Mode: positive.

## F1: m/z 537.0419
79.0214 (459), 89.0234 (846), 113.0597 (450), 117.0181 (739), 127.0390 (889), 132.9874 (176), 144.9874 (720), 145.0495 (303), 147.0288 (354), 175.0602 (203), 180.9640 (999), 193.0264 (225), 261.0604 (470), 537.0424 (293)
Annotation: Fragments with one fitting formula: 147.0288 C5H7O5+, 145.0495 C6H9O4+, 127.0390 C6H7O3+, 113.0597 C6H9O2+, 89.0234 C3H5O3+. No formula scored well. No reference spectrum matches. RT = 6.2 min

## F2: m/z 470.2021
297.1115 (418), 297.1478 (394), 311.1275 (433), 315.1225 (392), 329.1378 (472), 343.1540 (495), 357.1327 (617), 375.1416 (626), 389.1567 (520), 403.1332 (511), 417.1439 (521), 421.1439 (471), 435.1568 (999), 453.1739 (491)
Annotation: Likely formula C22H28O10 ([M+NH4]+, ion C22H32NO10+). RT = 6.2 min

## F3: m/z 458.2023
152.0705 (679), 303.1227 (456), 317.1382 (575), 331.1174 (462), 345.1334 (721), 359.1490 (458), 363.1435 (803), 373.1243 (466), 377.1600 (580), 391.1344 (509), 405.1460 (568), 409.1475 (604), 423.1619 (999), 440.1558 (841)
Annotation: Composition C21H32NO10+; not identified further. Another ion of the same compound would help confirm this. Confidence 0.94. RT = 6.2 min.
Fragment ions: m/z 152.0705 C8H10NO2+ | m/z 317.1382 C18H21O5+ loss of C3H11NO5 | m/z 331.1174 C18H19O6+ loss of C3H13NO4 | m/z 345.1334 C19H21O6+ loss of C2H11NO4 | m/z 359.1490 C20H23O6+ loss of CH9NO4 | m/z 363.1435 C19H23O7+ loss of C2H9NO3 | m/z 377.1600 C20H25O7+ loss of CH7NO3

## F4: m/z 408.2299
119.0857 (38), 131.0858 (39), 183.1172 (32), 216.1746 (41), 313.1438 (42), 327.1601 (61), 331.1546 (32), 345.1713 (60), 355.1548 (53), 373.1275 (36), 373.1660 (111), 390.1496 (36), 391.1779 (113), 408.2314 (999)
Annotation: Likely formula C23H34ClNO3 ([M+H]+, ion C23H35ClNO3+). A better scan would help confirm this. Confidence 0.72. RT = 6.3 min.
Possible structures for C23H34ClNO3 [M+H]+ (probability): Pinnarine, CC1=CCC2CCCC3(CCCC3C(C)C=CC(O)C=C(Cl)CCOC1=O)N2: 9% | CC1C=CC(O)C=C(Cl)CCOC(=O)C2CCC3CCCC4(CCCC14)N3C2: 4% | something else: 87%
Fragment ions: m/z 119.0857 C9H11+ | m/z 131.0858 C10H11+ | m/z 183.1172 C14H15+ | m/z 216.1746 C15H22N+ loss of C8H13ClO3 | m/z 313.1438 C16H24ClNO3+• | m/z 327.1601 C17H26ClNO3+• | m/z 408.2314 C23H35ClNO3+ precursor

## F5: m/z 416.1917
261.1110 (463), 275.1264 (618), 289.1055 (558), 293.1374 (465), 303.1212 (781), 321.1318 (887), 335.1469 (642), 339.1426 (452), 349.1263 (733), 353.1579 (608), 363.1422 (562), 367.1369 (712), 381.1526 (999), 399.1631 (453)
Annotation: Composition C19H30NO9+; not identified further. Another ion of the same compound would help confirm this. RT = 6.3 min

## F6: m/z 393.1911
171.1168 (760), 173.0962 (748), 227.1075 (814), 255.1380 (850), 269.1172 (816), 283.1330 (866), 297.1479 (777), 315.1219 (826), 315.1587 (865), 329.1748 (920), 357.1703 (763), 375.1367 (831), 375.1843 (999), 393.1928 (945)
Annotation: Best ion formula, uncertain: C21H29O7+. Confidence 0.81. RT = 6.3 min.
Fragment ions: m/z 171.1168 C13H15+ | m/z 173.0962 C12H13O+ | m/z 227.1075 C15H15O2+ loss of C6H14O5 | m/z 255.1380 C17H19O2+ loss of C4H10O5 | m/z 283.1330 C18H19O3+ loss of C3H10O4 | m/z 297.1479 C19H21O3+ loss of C2H8O4 | m/z 315.1219 C18H19O5+ loss of C3H10O2 | m/z 315.1587 C19H23O4+ loss of C2H6O3 | m/z 329.1748 C20H25O4+ loss of CH2O2 + H2O | m/z 357.1703 C21H25O5+ loss of 2 H2O | m/z 393.1928 C21H29O7+ precursor

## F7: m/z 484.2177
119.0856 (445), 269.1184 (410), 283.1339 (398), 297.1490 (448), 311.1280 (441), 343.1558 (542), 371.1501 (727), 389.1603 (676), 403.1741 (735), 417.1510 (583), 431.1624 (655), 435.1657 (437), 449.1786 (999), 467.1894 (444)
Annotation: Composition C23H34NO10+; not identified further. Confidence 1.00. RT = 6.4 min.
Fragment ions: m/z 119.0856 C9H11+ | m/z 371.1501 C21H23O6+ loss of C2H11NO4 | m/z 389.1603 C21H25O7+ loss of C2H9NO3 | m/z 403.1741 C22H27O7+ loss of CH7NO3 | m/z 435.1657 C22H27O9+ loss of CH7NO

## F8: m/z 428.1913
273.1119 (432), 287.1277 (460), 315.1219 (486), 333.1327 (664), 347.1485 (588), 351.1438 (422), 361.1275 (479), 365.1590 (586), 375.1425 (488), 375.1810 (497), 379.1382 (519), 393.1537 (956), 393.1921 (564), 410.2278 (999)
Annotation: Likely formula C20H26O9 ([M+NH4]+, ion C20H30NO9+). Confidence 0.96. RT = 6.4 min.
Fragment ions: m/z 287.1277 C17H19O4+ loss of C3H11NO5 | m/z 315.1219 C18H19O5+ loss of C2H11NO4 | m/z 333.1327 C18H21O6+ loss of C2H9NO3 | m/z 347.1485 C19H23O6+ loss of CH7NO3 | m/z 351.1438 C18H23O7+ loss of C2H7NO2 | m/z 361.1275 C19H21O7+ loss of CH9NO2 | m/z 365.1590 C19H25O7+ loss of CH5NO2 | m/z 375.1425 C20H23O7+ loss of 2 H2O + NH3 | m/z 379.1382 C19H23O8+ loss of CH7NO | m/z 393.1537 C20H25O8+ loss of H2O + NH3

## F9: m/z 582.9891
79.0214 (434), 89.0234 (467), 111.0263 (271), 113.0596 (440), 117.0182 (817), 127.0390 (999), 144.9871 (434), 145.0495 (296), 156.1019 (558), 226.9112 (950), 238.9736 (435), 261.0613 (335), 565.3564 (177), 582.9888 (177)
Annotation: Fragments with one fitting formula: 156.1019 C8H14NO2+, 145.0495 C6H9O4+, 127.0390 C6H7O3+, 113.0596 C6H9O2+, 89.0234 C3H5O3+. No formula scored well. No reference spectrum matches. RT = 6.4 min

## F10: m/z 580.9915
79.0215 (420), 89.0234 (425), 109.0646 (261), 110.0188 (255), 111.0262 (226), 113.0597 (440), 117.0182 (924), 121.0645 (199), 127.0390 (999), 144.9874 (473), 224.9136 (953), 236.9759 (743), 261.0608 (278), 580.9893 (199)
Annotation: Fragments with one fitting formula: 127.0390 C6H7O3+, 121.0645 C8H9O+, 117.0182 C4H5O4+, 113.0597 C6H9O2+, 109.0646 C7H9O+, 89.0234 C3H5O3+. No formula scored well. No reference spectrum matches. RT = 6.4 min

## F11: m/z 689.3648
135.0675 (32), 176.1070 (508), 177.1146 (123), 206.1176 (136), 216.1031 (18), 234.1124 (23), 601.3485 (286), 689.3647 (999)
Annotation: Candidate ion formulas, none certain: C36H53N2O11+ 0.21. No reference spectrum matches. RT = 6.4 min

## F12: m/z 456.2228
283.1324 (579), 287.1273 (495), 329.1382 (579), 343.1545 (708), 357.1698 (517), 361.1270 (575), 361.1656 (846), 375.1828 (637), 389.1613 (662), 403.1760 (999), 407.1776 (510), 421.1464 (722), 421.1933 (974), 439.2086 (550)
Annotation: Composition C22H34NO9+; not identified further. RT = 6.4 min

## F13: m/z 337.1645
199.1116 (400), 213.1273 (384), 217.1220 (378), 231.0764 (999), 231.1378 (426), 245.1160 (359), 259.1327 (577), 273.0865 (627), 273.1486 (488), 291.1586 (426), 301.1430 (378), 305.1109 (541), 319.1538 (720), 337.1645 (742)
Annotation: Likely formula C18H24O6 ([M+H]+, ion C18H25O6+). Confidence 0.91. RT = 6.4 min.
Fragment ions: m/z 199.1116 C14H15O+ loss of C4H10O5 | m/z 213.1273 C15H17O+ loss of C3H8O5 | m/z 217.1220 C14H17O2+ loss of C4H8O4 | m/z 231.1378 C15H19O2+ loss of C3H6O4 | m/z 259.1327 C16H19O3+ loss of C2H6O3 | m/z 273.1486 C17H21O3+ loss of CH2O2 + H2O | m/z 291.1586 C17H23O4+ loss of CH2O2 | m/z 301.1430 C18H21O4+ loss of 2 H2O | m/z 319.1538 C18H23O5+ loss of H2O | m/z 337.1645 C18H25O6+ precursor

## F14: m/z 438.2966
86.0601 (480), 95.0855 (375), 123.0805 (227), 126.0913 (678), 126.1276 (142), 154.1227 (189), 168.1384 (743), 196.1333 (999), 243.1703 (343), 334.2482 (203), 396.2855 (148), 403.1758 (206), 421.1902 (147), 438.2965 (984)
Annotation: Likely formula C23H39N3O5 ([M+H]+, ion C23H40N3O5+). Confidence 0.77. RT = 6.4 min.
Fragment ions: m/z 86.0601 C4H8NO+ | m/z 95.0855 C7H11+ | m/z 123.0805 C8H11O+ | m/z 126.0913 C7H12NO+ | m/z 126.1276 C8H16N+ | m/z 154.1227 C9H16NO+ | m/z 168.1384 C10H18NO+ | m/z 196.1333 C11H18NO2+ | m/z 243.1703 C12H23N2O3+ loss of C11H17NO2 | m/z 334.2482 C19H32N3O2+ loss of C4H8O3 | m/z 396.2855 C21H38N3O4+ loss of C2H2O | m/z 438.2965 C23H40N3O5+ precursor

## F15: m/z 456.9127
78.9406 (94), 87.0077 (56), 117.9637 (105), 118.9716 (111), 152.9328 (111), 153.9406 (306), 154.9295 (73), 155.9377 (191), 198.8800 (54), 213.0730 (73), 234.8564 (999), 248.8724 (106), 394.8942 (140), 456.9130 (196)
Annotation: Reads as inorganic or metal-containing ion. A better scan would help confirm this. Confidence 0.78. RT = 6.5 min

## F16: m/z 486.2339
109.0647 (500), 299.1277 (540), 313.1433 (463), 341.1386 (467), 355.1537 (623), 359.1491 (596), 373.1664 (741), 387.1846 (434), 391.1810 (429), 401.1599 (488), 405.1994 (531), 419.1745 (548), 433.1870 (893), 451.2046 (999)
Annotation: Best ion formula, uncertain: C23H36NO10+. RT = 6.5 min

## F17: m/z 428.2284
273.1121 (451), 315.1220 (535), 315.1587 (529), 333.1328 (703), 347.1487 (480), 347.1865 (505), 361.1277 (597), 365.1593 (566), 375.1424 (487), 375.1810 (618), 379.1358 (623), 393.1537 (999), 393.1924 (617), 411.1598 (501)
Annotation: Likely formula C21H30O8 ([M+NH4]+, ion C21H34NO8+). Confidence 0.97. RT = 6.5 min.
Fragment ions: m/z 315.1220 C18H19O5+ loss of C3H15NO3 | m/z 315.1587 C19H23O4+ loss of C2H11NO4 | m/z 333.1328 C18H21O6+ loss of C3H13NO2 | m/z 347.1487 C19H23O6+ loss of C2H11NO2 | m/z 347.1865 C20H27O5+ loss of CH7NO3 | m/z 365.1593 C19H25O7+ loss of C2H9NO | m/z 375.1810 C21H27O6+ loss of 2 H2O + NH3 | m/z 393.1924 C21H29O7+ loss of H2O + NH3

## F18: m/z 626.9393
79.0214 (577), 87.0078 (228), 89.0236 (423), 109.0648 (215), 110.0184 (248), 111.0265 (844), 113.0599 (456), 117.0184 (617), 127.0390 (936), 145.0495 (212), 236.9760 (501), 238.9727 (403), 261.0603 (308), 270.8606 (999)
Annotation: Fragments with one fitting formula: 145.0495 C6H9O4+, 127.0390 C6H7O3+, 117.0184 C4H5O4+, 113.0599 C6H9O2+, 109.0648 C7H9O+, 89.0236 C3H5O3+, 87.0078 C3H3O3+. No formula scored well. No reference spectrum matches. RT = 6.5 min

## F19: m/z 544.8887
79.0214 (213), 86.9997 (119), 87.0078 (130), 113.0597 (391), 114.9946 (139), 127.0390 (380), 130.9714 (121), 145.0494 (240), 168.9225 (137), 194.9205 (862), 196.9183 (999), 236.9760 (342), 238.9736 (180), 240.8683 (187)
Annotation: Fragments with one fitting formula: 127.0390 C6H7O3+, 113.0597 C6H9O2+, 87.0078 C3H3O3+. No formula scored well. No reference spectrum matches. RT = 6.5 min

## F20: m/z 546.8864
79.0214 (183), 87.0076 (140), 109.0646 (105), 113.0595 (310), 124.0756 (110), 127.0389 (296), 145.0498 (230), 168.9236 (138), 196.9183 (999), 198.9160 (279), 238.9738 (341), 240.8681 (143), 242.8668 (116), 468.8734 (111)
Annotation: Fragments with one fitting formula: 145.0498 C6H9O4+, 127.0389 C6H7O3+, 124.0756 C7H10NO+, 113.0595 C6H9O2+, 109.0646 C7H9O+, 87.0076 C3H3O3+. No formula scored well. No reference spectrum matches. RT = 6.5 min

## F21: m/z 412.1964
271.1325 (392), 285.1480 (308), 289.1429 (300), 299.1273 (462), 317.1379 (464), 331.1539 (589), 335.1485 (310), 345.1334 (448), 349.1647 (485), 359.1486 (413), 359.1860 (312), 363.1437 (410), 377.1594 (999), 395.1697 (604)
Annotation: Best ion formula, uncertain: C20H30NO8+. Another ion of the same compound would help confirm this. Confidence 0.86. RT = 6.5 min.
Fragment ions: m/z 271.1325 C17H19O3+ loss of C3H11NO5 | m/z 285.1480 C18H21O3+ loss of C2H9NO5 | m/z 289.1429 C17H21O4+ loss of C3H9NO4 | m/z 299.1273 C18H19O4+ loss of C2H11NO4 | m/z 317.1379 C18H21O5+ loss of C2H9NO3 | m/z 331.1539 C19H23O5+ loss of CH7NO3 | m/z 335.1485 C18H23O6+ loss of C2H7NO2 | m/z 345.1334 C19H21O6+ loss of CH9NO2 | m/z 349.1647 C19H25O6+ loss of CH5NO2 | m/z 359.1486 C20H23O6+ loss of 2 H2O + NH3 | m/z 363.1437 C19H23O7+ loss of CH7NO | m/z 377.1594 C20H25O7+ loss of H2O + NH3 | m/z 395.1697 C20H27O8+ loss of NH3

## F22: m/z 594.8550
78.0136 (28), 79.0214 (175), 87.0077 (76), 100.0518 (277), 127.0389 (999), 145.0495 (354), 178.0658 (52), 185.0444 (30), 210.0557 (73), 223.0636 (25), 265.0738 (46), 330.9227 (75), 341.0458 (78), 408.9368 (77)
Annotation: Fragments with one fitting formula: 145.0495 C6H9O4+, 127.0389 C6H7O3+, 87.0077 C3H3O3+. No formula scored well. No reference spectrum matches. RT = 6.6 min

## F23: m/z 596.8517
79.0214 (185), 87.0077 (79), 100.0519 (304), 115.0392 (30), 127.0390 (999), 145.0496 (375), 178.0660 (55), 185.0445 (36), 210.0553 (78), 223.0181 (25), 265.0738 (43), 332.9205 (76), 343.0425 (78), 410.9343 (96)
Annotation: Fragments with one fitting formula: 145.0496 C6H9O4+, 127.0390 C6H7O3+, 87.0077 C3H3O3+. No formula scored well. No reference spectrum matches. RT = 6.6 min

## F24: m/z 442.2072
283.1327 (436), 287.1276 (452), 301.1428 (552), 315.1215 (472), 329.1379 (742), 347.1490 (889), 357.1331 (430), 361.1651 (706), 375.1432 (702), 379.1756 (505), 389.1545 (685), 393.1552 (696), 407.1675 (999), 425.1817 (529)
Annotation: Composition C21H32NO9+; not identified further. Confidence 1.00. RT = 6.6 min.
Fragment ions: m/z 283.1327 C18H19O3+ loss of C3H13NO6 | m/z 301.1428 C18H21O4+ loss of C3H11NO5 | m/z 329.1379 C19H21O5+ loss of C2H11NO4 | m/z 347.1490 C19H23O6+ loss of C2H9NO3 | m/z 357.1331 C20H21O6+ loss of CH11NO3 | m/z 361.1651 C20H25O6+ loss of CH7NO3 | m/z 375.1432 C20H23O7+ loss of CH9NO2 | m/z 379.1756 C20H27O7+ loss of CH5NO2 | m/z 393.1552 C20H25O8+ loss of CH7NO | m/z 425.1817 C21H29O9+ loss of NH3

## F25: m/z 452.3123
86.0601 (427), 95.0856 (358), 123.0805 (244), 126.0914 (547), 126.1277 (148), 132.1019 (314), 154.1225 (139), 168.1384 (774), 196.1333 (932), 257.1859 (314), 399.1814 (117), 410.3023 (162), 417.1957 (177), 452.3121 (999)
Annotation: Best ion formula, uncertain: C24H42N3O5+. Confidence 0.77. RT = 6.7 min.
Fragment ions: m/z 86.0601 C4H8NO+ | m/z 95.0856 C7H11+ | m/z 123.0805 C8H11O+ | m/z 126.0914 C7H12NO+ | m/z 126.1277 C8H16N+ | m/z 132.1019 C6H14NO2+ | m/z 154.1225 C9H16NO+ | m/z 168.1384 C10H18NO+ | m/z 196.1333 C11H18NO2+ | m/z 257.1859 C13H25N2O3+ loss of C11H17NO2 | m/z 410.3023 C22H40N3O4+ loss of C2H2O | m/z 452.3121 C24H42N3O5+ precursor

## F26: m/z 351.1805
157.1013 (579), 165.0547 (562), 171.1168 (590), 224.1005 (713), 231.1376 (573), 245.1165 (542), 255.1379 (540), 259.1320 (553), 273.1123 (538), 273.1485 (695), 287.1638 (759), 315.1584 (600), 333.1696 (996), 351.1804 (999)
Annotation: Likely formula C19H26O6 ([M+H]+, ion C19H27O6+). Confidence 0.89. RT = 6.7 min.
Fragment ions: m/z 157.1013 C12H13+ loss of C7H14O6 | m/z 165.0547 C9H9O3+ loss of C10H18O3 | m/z 171.1168 C13H15+ loss of C6H12O6 | m/z 231.1376 C15H19O2+ loss of C4H8O4 | m/z 245.1165 C15H17O3+ loss of C4H10O3 | m/z 255.1379 C17H19O2+ loss of C2H8O4 | m/z 259.1320 C16H19O3+ loss of C3H8O3 | m/z 273.1123 C16H17O4+ loss of C3H10O2 | m/z 273.1485 C17H21O3+ loss of C2H6O3 | m/z 287.1638 C18H23O3+ loss of CH2O2 + H2O | m/z 315.1584 C19H23O4+ loss of 2 H2O | m/z 333.1696 C19H25O5+ loss of H2O | m/z 351.1804 C19H27O6+ precursor

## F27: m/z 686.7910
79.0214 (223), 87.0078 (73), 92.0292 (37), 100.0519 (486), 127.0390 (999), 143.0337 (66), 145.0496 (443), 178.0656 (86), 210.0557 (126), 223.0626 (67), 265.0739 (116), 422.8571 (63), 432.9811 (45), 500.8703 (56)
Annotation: Fragments with one fitting formula: 145.0496 C6H9O4+, 127.0390 C6H7O3+, 87.0078 C3H3O3+. No formula scored well. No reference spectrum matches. RT = 6.7 min

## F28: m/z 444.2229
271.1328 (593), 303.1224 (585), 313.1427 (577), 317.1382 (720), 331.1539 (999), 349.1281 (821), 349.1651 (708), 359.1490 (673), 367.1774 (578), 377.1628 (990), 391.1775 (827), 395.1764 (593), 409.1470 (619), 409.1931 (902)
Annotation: Best ion formula, uncertain: C21H34NO9+. Another ion of the same compound would help confirm this. RT = 6.7 min

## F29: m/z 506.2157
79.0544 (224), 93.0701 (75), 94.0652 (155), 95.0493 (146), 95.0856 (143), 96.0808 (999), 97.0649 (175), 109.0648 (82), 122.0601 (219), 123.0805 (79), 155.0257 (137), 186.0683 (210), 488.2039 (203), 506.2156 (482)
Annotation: Neutral losses: H2O to 488.2039. Candidate ion formulas, none certain: C22H37NO10P+ 0.53; C27H33NNaO7+ 0.42. Assuming C22H37NO10P+: main product ions: 488.2039 C22H35NO9P+, 123.0805 C8H11O+, 122.0601 C7H8NO+, 109.0648 C7H9O+, 97.0649 C6H9O+, 96.0808 C6H10N+, 95.0856 C7H11+, 95.0493 C6H7O+, 94.0652 C6H8N+, 93.0701 C7H9+, 79.0544 C6H7+. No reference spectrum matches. RT = 6.7 min

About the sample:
Source given for the study: environmental samples
Mass spectrometer: Q Exactive
Sample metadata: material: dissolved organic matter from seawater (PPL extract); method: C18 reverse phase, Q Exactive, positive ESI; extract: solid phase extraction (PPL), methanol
Study: Lab ETNP 2017 and 2018
Repository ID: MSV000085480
